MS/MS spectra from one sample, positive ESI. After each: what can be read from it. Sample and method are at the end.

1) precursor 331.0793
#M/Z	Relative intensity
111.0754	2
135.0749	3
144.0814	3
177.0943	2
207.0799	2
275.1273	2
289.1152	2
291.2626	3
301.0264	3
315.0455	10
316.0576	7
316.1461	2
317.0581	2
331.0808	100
Best ion formula, uncertain: C17H15O7+. Eluted at 102 s.

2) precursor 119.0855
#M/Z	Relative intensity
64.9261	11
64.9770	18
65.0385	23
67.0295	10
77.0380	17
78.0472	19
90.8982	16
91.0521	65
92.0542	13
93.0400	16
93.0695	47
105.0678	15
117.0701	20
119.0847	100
The ion is C9H11+. Eluted at 102 s.

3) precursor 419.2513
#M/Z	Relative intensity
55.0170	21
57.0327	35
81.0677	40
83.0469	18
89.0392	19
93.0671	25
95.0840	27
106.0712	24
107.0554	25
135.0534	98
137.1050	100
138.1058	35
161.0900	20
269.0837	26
Fragments with one fitting formula: 161.0900 C6H13N2O3+, 89.0392 C7H5+, 57.0327 C3H5O+, 55.0170 C3H3O+. Eluted at 105 s.

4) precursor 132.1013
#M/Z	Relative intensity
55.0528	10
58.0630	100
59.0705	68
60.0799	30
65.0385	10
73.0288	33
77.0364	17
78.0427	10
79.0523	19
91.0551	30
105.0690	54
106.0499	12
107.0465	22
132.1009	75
C6H14NO2+; most likely C6H13NO2 as [M+H]+. No structure assigned. Much of the strong signal is not assigned to this ion. Eluted at 105 s.

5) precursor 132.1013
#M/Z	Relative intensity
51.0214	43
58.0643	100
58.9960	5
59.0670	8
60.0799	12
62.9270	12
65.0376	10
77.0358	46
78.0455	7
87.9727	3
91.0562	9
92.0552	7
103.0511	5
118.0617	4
C6H14NO2+; most likely C6H13NO2 as [M+H]+. No structure assigned. A better scan would help confirm this. Eluted at 105 s.
Peak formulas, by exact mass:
65.0376: C5H5+ (CH9NO2 lost)
60.0799: C3H10N+ (C3H4O2 lost)
58.0643: C3H8N+ (C3H6O2 lost)
51.0214: C4H3+ (C2H11NO2 lost)

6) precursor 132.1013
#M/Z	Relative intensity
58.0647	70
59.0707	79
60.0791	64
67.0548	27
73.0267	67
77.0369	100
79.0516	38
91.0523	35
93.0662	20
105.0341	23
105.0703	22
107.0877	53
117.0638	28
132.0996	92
Fragments with one fitting formula: 73.0267 C3H5O2+, 60.0791 C3H10N+, 58.0647 C3H8N+. Eluted at 107 s.

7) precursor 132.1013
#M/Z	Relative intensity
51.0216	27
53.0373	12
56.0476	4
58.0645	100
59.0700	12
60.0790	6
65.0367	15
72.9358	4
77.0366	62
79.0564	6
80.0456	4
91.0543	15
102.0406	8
C6H14NO2+; most likely C6H13NO2 as [M+H]+. No structure assigned. A better scan would help confirm this. Eluted at 107 s.
Peak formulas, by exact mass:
65.0367: C5H5+ (CH9NO2 lost)
60.0790: C3H10N+ (C3H4O2 lost)
58.0645: C3H8N+ (C3H6O2 lost)
53.0373: C4H5+ (C2H9NO2 lost)
51.0216: C4H3+ (C2H11NO2 lost)

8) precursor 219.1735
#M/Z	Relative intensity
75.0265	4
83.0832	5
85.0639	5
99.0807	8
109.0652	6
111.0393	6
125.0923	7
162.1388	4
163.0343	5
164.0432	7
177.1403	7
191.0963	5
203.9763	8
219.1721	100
Best ion formula, uncertain: C15H23O+. Eluted at 109 s.

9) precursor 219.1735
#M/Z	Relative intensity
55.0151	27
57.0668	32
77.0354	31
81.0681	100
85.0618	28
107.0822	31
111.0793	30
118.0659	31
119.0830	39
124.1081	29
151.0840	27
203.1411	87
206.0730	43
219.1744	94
Best ion formula, uncertain: C15H23O+. Much of the strong signal is not assigned to this ion. Eluted at 109 s.

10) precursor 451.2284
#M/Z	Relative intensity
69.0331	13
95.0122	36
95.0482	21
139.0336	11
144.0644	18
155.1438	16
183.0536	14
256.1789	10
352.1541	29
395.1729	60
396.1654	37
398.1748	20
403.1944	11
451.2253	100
The ion is C22H36NaO8+. Another ion of the same compound would help confirm this. Much of the strong signal is not assigned to this ion. Eluted at 111 s.

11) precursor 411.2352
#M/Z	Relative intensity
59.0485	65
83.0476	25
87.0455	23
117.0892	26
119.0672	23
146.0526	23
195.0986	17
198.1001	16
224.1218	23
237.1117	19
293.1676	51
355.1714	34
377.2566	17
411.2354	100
Best ion formula, uncertain: C22H35O7+. Another ion of the same compound would help confirm this. Eluted at 111 s.

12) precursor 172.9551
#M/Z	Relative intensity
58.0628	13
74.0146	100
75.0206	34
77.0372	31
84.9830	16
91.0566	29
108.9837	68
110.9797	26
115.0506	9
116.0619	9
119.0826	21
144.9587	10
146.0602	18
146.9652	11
Best ion formula, uncertain: C7H3Cl2O+. Possibly formed in the source. Much of the strong signal is not assigned to this ion. Eluted at 113 s.

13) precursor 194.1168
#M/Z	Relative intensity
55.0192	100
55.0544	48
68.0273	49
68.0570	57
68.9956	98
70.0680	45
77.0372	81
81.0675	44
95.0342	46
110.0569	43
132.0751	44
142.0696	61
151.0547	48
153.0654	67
The ion is C11H16NO2+. Much of the strong signal is not assigned to this ion. Eluted at 113 s.

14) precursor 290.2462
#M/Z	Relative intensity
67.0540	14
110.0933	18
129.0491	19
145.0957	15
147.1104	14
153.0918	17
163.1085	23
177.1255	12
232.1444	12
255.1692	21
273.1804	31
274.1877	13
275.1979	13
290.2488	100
Best ion formula, uncertain: C19H32NO+. Much of the strong signal is not assigned to this ion. Eluted at 115 s.

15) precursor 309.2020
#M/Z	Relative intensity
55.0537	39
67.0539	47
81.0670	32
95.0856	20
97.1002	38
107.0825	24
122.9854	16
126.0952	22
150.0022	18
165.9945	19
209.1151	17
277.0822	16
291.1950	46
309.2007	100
Fragments with one fitting formula: 97.1002 C7H13+, 95.0856 C7H11+, 55.0537 C4H7+. Eluted at 115 s.

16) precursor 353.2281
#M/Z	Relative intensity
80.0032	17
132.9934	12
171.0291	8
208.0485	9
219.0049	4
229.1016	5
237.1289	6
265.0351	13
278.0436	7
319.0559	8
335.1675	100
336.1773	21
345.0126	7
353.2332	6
Best ion formula, uncertain: C18H34NaO5+. A better scan would help confirm this. Eluted at 118 s.

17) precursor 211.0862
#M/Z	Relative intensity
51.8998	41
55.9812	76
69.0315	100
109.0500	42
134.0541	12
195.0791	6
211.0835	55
The ion is C13H11N2O+. A better scan would help confirm this. Eluted at 118 s.

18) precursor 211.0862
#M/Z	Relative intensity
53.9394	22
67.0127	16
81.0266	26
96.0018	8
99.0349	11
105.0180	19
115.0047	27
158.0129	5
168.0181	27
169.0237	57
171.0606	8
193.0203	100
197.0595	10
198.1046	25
The ion is C13H11N2O+. A better scan would help confirm this. Much of the strong signal is not assigned to this ion. Eluted at 118 s.

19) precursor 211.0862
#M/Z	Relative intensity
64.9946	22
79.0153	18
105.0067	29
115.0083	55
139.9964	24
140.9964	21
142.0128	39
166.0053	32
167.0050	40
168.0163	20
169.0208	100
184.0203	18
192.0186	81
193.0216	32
The ion is C13H11N2O+. A better scan would help confirm this. Much of the strong signal is not assigned to this ion. Eluted at 118 s.

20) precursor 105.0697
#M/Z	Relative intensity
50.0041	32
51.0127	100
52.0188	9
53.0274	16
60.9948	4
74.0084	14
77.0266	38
Best ion formula, uncertain: C8H9+. Much of the strong signal is not assigned to this ion. Eluted at 120 s.

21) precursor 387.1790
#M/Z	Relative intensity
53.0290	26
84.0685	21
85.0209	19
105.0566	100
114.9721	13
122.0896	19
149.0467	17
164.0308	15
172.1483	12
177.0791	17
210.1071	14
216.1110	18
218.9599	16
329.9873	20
Best ion formula, uncertain: C22H27O6+. A better scan would help confirm this. Much of the strong signal is not assigned to this ion. Eluted at 120 s.

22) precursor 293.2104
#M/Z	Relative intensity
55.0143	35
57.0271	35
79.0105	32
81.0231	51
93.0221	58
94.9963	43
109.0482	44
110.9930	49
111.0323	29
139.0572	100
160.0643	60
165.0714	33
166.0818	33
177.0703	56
The ion is C18H29O3+. A better scan would help confirm this. Much of the strong signal is not assigned to this ion. Eluted at 123 s.

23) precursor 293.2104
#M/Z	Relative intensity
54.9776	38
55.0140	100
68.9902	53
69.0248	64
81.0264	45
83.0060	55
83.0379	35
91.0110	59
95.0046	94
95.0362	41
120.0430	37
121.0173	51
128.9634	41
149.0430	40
The ion is C18H29O3+. A better scan would help confirm this. Much of the strong signal is not assigned to this ion. Eluted at 123 s.

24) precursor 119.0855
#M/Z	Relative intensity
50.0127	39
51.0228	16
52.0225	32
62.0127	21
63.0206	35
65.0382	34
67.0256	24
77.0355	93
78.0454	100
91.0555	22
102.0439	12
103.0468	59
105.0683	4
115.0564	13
Best ion formula, uncertain: C9H11+. Much of the strong signal is not assigned to this ion. Eluted at 124 s.

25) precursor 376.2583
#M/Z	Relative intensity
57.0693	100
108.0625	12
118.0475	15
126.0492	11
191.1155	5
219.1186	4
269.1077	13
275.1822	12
[M+H]+ of C21H33N3O3; best candidate, uncertain: CC(C)(C)C(=O)Nc1cc(NC(=O)C(C)(C)C)cc(NC(=O)C(C)(C)C)c1. A better scan would help confirm this. Eluted at 127 s.
Peak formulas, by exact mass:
191.1155: C11H15N2O+
57.0693: C4H9+
Chance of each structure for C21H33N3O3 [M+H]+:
CC(C)(C)C(=O)Nc1cc(NC(=O)C(C)(C)C)cc(NC(=O)C(C)(C)C)c1: 0.60
something else: 0.40

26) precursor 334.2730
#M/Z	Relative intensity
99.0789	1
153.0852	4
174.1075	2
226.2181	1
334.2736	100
Best ion formula, uncertain: C21H36NO2+. Eluted at 127 s.

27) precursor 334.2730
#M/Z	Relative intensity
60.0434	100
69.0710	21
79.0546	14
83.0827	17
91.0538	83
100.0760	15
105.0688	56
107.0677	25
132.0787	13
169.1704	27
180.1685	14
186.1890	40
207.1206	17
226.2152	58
Best ion formula, uncertain: C21H36NO2+. Eluted at 127 s.
Peak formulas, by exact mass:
226.2152: C14H28NO+
132.0787: C9H10N+
105.0688: C8H9+
100.0760: C5H10NO+
91.0538: C7H7+
79.0546: C6H7+
69.0710: C5H9+
60.0434: C2H6NO+

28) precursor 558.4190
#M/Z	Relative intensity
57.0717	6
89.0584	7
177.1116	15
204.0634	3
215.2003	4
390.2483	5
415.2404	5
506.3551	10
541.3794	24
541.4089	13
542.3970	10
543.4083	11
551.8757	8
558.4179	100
Best ion formula, uncertain: C27H60NO10+. A better scan would help confirm this. Eluted at 134 s.

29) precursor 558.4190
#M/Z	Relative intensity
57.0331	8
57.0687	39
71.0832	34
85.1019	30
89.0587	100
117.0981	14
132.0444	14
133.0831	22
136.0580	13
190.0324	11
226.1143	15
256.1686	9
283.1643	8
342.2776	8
C27H60NO10+; most likely C27H56O10 as [M+NH4]+. No structure assigned. Likely class: Organooxygen compounds. Eluted at 134 s.
Peak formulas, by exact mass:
256.1686: C17H22NO+
190.0324: C6H8NO6+
89.0587: C4H9O2+
85.1019: C6H13+
57.0687: C4H9+
57.0331: C3H5O+
Chance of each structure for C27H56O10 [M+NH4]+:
CCCCCCCCCOCCOCCOCCOCCOCCOCCOCCOCCOCCO: 0.48
CCCCCCCCCC(O)COCCOCCOCCOCCOCCOCCOCCOCCO: 0.05
something else: 0.47

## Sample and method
Source: Antarctic bacteria
Mass spectrometer: Agilent QTOF
Project: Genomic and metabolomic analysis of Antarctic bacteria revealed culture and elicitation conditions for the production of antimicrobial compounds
